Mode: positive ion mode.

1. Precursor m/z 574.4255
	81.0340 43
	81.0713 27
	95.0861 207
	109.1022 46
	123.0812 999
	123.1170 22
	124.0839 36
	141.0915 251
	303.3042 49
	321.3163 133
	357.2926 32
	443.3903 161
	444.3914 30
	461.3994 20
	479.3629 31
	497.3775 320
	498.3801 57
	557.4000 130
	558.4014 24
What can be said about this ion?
Candidate ion formulas, none certain: C31H61NO6P+, score 0.33; C33H56N3O5+, score 0.20. Mass differences fit NH3 to 557.4000. Low-mass fragments fit 95.0861 C7H11+. RT 948 s.

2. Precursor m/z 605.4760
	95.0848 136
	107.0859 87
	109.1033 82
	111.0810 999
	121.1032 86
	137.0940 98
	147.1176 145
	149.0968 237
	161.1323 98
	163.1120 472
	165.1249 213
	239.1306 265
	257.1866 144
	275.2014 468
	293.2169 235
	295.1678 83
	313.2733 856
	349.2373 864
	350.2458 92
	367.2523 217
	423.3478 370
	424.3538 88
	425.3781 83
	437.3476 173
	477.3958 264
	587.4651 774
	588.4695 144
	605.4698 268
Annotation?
Best ion formula, uncertain: C37H65O6+. The call may need more than this one scan. Confidence 0.55. RT 933 s.
Peak formulas, by exact mass: m/z 477.3958 C30H53O4+; m/z 425.3781 C30H49O+; m/z 423.3478 C26H47O4+; m/z 349.2373 C21H33O4+; m/z 313.2733 C19H37O3+; m/z 275.2014 C18H27O2+; m/z 163.1120 C11H15O+; m/z 149.0968 C10H13O+; m/z 111.0810 C7H11O+; m/z 107.0859 C8H11+; m/z 95.0848 C7H11+

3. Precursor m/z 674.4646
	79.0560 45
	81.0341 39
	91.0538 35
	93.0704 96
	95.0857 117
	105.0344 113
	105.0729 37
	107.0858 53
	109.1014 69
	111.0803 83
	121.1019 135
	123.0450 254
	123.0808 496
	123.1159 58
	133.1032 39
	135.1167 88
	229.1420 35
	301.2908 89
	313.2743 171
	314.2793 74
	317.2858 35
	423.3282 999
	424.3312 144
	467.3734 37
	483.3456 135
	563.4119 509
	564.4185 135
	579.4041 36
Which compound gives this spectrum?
Candidate ion formulas, none certain: C39H64NO8+, score 0.60. Assuming C39H64NO8+: main product ions: 563.4119 C37H55O4+, 483.3456 C31H47O4+, 423.3282 C29H43O2+, 313.2743 C19H37O3+, 301.2908 C22H37+, 123.0808 C8H11O+, 123.0450 C7H7O2+, 111.0803 C7H11O+, 109.1014 C8H13+, 107.0858 C8H11+, 105.0344 C7H5O+, 95.0857 C7H11+, 93.0704 C7H9+. RT 947 s.

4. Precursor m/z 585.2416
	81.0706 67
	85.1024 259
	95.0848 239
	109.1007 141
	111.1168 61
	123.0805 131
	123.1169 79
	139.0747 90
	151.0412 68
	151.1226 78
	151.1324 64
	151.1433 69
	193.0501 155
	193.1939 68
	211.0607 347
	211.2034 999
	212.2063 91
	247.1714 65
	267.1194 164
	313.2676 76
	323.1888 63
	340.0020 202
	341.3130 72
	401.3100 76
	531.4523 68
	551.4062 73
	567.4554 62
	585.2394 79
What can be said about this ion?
Low-mass fragments fit 111.1168 C8H15+, 85.1024 C6H13+, 81.0706 C6H9+. RT 936 s.

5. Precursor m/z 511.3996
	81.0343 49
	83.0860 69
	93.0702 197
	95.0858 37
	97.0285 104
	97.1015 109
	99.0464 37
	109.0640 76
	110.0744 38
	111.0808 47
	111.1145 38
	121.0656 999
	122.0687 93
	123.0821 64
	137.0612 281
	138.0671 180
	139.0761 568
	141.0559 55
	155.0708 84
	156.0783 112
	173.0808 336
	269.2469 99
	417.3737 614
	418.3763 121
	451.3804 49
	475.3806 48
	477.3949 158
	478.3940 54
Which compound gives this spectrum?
Candidate ion formulas, none certain: C30H55O6+, score 0.81. Top candidate: [M+H]+ of C30H54O6. Assuming C30H55O6+: peaks explained: 475.3806 C30H51O4+, 451.3804 C28H51O4+, 417.3737 C28H49O2+, 269.2469 C17H33O2+, 173.0808 C8H13O4+, 155.0708 C8H11O3+, 141.0559 C7H9O3+, 139.0761 C8H11O2+, 137.0612 C8H9O2+, 121.0656 C8H9O+, 111.0808 C7H11O+, 97.1015 C7H13+, 97.0285 C5H5O2+, 93.0702 C7H9+, 83.0860 C6H11+, 81.0343 C5H5O+. RT 935 s.

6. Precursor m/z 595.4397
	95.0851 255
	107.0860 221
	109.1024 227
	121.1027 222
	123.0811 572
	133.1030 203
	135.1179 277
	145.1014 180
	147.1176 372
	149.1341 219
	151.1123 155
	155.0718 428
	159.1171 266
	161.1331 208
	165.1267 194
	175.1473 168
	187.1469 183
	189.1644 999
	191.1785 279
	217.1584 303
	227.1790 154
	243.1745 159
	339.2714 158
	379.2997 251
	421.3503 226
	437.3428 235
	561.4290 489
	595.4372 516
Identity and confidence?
Low-mass fragments fit 155.0718 C8H11O3+, 145.1014 C11H13+, 109.1024 C8H13+, 107.0860 C8H11+. RT 931 s.

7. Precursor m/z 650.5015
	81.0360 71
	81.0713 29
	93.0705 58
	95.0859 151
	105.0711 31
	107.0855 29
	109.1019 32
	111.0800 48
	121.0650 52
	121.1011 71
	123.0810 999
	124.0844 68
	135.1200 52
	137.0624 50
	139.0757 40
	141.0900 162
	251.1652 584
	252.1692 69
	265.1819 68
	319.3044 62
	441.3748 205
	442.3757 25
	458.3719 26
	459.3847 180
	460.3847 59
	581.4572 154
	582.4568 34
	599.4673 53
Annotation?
Best ion formula, uncertain: C38H68NO7+. Confidence 0.80. RT 932 s.
Peak formulas, by exact mass: m/z 459.3847 C30H51O3+; m/z 441.3748 C30H49O2+; m/z 265.1819 C16H25O3+; m/z 251.1652 C15H23O3+; m/z 123.0810 C8H11O+; m/z 121.0650 C8H9O+; m/z 111.0800 C7H11O+; m/z 95.0859 C7H11+; m/z 93.0705 C7H9+

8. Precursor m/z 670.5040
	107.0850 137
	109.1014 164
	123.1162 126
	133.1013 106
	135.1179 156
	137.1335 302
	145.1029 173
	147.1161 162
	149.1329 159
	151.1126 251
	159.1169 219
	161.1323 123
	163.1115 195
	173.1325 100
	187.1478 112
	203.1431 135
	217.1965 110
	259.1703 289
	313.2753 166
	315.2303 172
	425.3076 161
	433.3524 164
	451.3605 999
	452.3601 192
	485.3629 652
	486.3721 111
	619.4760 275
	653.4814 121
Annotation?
Best ion formula, uncertain: C39H69NNaO6+. This ion alone may not settle the call. Confidence 0.74. RT 931 s.
Peak formulas, by exact mass: m/z 653.4814 C39H66NaO6+; m/z 433.3524 C24H49O6+; m/z 315.2303 C19H32NaO2+; m/z 313.2753 C19H37O3+; m/z 259.1703 C17H23O2+; m/z 217.1965 C16H25+; m/z 203.1431 C14H19O+; m/z 187.1478 C14H19+; m/z 173.1325 C13H17+; m/z 163.1115 C11H15O+; m/z 151.1126 C10H15O+; m/z 137.1335 C10H17+; m/z 109.1014 C8H13+; m/z 107.0850 C8H11+

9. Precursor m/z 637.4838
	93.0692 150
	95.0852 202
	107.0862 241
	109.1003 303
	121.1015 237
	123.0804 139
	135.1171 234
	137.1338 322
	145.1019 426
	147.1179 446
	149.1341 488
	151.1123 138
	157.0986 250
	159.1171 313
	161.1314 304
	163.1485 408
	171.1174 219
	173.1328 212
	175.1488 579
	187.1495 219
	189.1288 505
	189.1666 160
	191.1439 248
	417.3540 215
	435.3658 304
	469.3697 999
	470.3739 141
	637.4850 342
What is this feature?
Best ion formula, uncertain: C41H65O5+. Confidence 0.56. RT 932 s.
Peak formulas, by exact mass: m/z 637.4850 precursor; m/z 469.3697 C31H49O3+; m/z 435.3658 C31H47O+; m/z 417.3540 C31H45+; m/z 191.1439 C13H19O+; m/z 189.1288 C13H17O+; m/z 187.1495 C14H19+; m/z 173.1328 C13H17+; m/z 171.1174 C13H15+; m/z 151.1123 C10H15O+; m/z 145.1019 C11H13+; m/z 137.1338 C10H17+; m/z 123.0804 C8H11O+; m/z 107.0862 C8H11+; m/z 95.0852 C7H11+; m/z 93.0692 C7H9+

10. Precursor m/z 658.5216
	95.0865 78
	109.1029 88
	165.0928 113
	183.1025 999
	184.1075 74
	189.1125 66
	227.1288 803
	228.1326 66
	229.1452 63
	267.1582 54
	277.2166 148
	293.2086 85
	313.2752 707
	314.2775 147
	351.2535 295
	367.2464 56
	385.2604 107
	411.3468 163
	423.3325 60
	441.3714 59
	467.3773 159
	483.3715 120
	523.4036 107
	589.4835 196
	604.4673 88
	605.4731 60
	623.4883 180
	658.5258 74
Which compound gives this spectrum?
Mass differences fit H2O + NH3 to 623.4883. Low-mass fragments fit 95.0865 C7H11+. RT 943 s.

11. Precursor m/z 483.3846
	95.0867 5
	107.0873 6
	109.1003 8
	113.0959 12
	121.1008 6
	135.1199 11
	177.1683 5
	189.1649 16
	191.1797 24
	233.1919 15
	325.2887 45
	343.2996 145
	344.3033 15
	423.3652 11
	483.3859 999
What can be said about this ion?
Best ion formula, uncertain: C32H51O3+. Confidence 0.70. RT 934 s.
Peak formulas, by exact mass: m/z 483.3859 precursor; m/z 423.3652 C30H47O+; m/z 343.2996 C24H39O+; m/z 325.2887 C24H37+; m/z 233.1919 C16H25O+; m/z 191.1797 C14H23+; m/z 189.1649 C14H21+; m/z 113.0959 C7H13O+
Chance of each structure for C32H50O3 [M+H]+: 0.17 CC(=O)OC1CCC2(C)C(CCC3(C)C2CCC2C4=C(C(C)C)CCC4(C=O)CCC23C)C1(C)C; 0.05 CC(=O)OC1CCC2(C)C(CCC3(C)C2CC=C2C4CC(C)(C)CCC4(C=O)CCC23C)C1(C)C; 0.04 C=C(C)C1CCC2(COC(C)=O)CCC3(C)C(=CCC4C5(C)CCC(O)C(C)(C)C5CCC43C)C12; 0.04 CC1(C)CCC2(C=CC(=O)O)CCC3(C)C(=CCC4C5(C)CCC(O)C(C)(C)C5CCC43C)C2C1; 0.70 not listed

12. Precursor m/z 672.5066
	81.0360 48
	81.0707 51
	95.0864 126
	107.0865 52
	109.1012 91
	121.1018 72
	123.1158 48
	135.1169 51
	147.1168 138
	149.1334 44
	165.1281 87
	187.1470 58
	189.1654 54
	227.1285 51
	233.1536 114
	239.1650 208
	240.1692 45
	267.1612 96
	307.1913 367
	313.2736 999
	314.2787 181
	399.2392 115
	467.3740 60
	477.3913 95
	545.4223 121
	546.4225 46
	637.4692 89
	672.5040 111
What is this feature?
Candidate ion formulas, none certain: C37H70NO9+, score 0.54. Assuming C37H70NO9+: peaks explained: 637.4692 C37H65O8+, 545.4223 C34H57O5+, 467.3740 C28H51O5+, 399.2392 C21H35O7+, 313.2736 C19H37O3+, 307.1913 C18H27O4+, 267.1612 C15H23O4+, 239.1650 C14H23O3+, 233.1536 C15H21O2+, 227.1285 C12H19O4+, 189.1654 C14H21+, 165.1281 C11H17O+, 109.1012 C8H13+, 107.0865 C8H11+, 95.0864 C7H11+, 81.0707 C6H9+. RT 948 s.

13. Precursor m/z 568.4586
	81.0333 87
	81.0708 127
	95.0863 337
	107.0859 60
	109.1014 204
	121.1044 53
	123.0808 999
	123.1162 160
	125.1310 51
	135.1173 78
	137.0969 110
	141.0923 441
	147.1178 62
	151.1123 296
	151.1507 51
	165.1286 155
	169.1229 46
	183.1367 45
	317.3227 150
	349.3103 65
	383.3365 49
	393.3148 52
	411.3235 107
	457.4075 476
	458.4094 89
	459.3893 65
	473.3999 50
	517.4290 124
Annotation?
Best ion formula, uncertain: C33H62NO6+. Confidence 0.59. RT 941 s.
Peak formulas, by exact mass: m/z 473.3999 C31H53O3+; m/z 457.4075 C31H53O2+; m/z 349.3103 C23H41O2+; m/z 317.3227 C23H41+; m/z 169.1229 C10H17O2+; m/z 165.1286 C11H17O+; m/z 151.1123 C10H15O+; m/z 141.0923 C8H13O2+; m/z 137.0969 C9H13O+; m/z 123.0808 C8H11O+; m/z 109.1014 C8H13+; m/z 107.0859 C8H11+; m/z 95.0863 C7H11+; m/z 81.0708 C6H9+; m/z 81.0333 C5H5O+

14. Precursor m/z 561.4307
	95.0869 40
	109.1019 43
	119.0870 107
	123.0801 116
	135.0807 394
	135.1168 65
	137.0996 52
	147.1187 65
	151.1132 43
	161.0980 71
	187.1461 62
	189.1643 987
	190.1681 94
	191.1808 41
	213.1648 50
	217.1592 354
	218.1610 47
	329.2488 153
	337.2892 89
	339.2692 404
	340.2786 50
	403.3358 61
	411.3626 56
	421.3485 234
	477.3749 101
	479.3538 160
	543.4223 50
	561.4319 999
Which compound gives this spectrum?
Candidate ion formulas, none certain: C33H57N2O5+, score 0.34. Low-mass fragments fit 119.0870 C9H11+. RT 926 s.

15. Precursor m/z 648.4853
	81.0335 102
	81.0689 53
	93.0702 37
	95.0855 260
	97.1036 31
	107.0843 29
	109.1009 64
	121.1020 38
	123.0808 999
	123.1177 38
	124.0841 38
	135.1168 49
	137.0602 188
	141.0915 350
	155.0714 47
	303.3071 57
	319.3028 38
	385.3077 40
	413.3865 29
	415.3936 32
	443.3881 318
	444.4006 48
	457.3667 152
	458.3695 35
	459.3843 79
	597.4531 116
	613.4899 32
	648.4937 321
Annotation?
Candidate ion formulas, none certain: C38H66NO7+, score 0.67. Top candidate: [M+H]+ of C38H65NO7. Assuming C38H66NO7+: fragments: 459.3843 C30H51O3+, 457.3667 C30H49O3+, 443.3881 C30H51O2+, 303.3071 C22H39+, 155.0714 C8H11O3+, 141.0915 C8H13O2+, 137.0602 C8H9O2+, 123.0808 C8H11O+, 109.1009 C8H13+, 95.0855 C7H11+, 81.0335 C5H5O+. RT 945 s.

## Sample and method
Source given for the study: eudicotyledons
Instrument: Maxis II q-TOF
Preparation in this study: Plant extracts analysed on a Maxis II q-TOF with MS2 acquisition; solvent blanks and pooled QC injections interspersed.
Study: Various plant parts
Tags: Euphorbia, LC-MS
